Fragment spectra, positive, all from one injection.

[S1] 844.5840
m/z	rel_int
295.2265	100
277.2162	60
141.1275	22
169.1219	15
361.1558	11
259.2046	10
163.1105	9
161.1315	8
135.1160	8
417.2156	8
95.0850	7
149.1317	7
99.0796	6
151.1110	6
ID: Small ions: 169.1219 C10H17O2+, 151.1110 C10H15O+, 149.1317 C11H17+, 141.1275 C9H17O+, 135.1160 C10H15+, 95.0850 C7H11+. Formula: undetermined. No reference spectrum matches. It comes off at 1387 s.

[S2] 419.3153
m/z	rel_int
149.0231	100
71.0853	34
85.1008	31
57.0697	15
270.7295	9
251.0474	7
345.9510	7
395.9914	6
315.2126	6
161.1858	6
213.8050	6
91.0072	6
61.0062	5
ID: Tentative formulas, best first: C26H43O4+ (score 0.76, explains 53%). The first would be C26H42O4 as [M+H]+. Assuming C26H43O4+: fragments: 149.0231 C8H5O3+, 85.1008 C6H13+, 71.0853 C5H11+, 57.0697 C4H9+. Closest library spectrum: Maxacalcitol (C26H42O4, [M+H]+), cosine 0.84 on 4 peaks; too weak to name it. It comes off at 1343 s.

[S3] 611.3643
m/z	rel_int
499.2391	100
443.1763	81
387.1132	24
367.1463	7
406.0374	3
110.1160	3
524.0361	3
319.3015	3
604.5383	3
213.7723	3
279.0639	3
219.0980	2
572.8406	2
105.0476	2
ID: Best ion formula, uncertain: C40H52O3P+. Class: Benzene and substituted derivatives. It comes off at 1384 s.
Peaks: 367.1463 = C22H24O3P+; 387.1132 = C24H20O3P+; 443.1763 = C28H28O3P+; 499.2391 = C32H36O3P+
Possible structures for C40H51O3P [M+H]+ (probability): 0.10 CC(C)(C)c1ccc(OP(Oc2ccc(-c3ccccc3)cc2)Oc2ccc(C(C)(C)C)cc2C(C)(C)C)c(C(C)(C)C)c1 (in silico); 0.90 not listed

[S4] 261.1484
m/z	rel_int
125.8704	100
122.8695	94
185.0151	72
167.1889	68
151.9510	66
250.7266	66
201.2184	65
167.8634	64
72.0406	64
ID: Ion formula C16H21O3+; adduct and structure open. Another ion of the same compound would help confirm this. It comes off at 1325 s.

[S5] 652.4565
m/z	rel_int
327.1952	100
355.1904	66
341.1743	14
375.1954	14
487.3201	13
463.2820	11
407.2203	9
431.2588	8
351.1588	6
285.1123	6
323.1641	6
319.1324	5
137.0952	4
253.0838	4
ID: Best ion formula, uncertain: C40H62NO6+. It comes off at 1309 s.
Peaks: 285.1123 = C17H17O4+; 319.1324 = C21H19O3+; 323.1641 = C21H23O3+; 327.1952 = C21H27O3+; 341.1743 = C21H25O4+; 351.1588 = C22H23O4+; 355.1904 = C22H27O4+; 407.2203 = C26H31O4+; 463.2820 = C30H39O4+

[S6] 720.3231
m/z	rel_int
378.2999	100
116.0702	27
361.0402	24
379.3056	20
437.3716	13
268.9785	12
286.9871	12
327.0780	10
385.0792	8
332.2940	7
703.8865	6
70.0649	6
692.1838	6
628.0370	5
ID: Small ions: 116.0702 C5H10NO2+, 70.0649 C4H8N+. Formula: undetermined. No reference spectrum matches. It comes off at 1277 s.

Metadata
Source given for the study: environmental samples
Mass spectrometer: Q Exactive
Preparation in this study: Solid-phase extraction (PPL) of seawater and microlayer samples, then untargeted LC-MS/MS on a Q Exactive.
Material: sea surface microlayer
Extract: solid-phase extraction (PPL)
Setting: seaspray mesocosm
Dataset: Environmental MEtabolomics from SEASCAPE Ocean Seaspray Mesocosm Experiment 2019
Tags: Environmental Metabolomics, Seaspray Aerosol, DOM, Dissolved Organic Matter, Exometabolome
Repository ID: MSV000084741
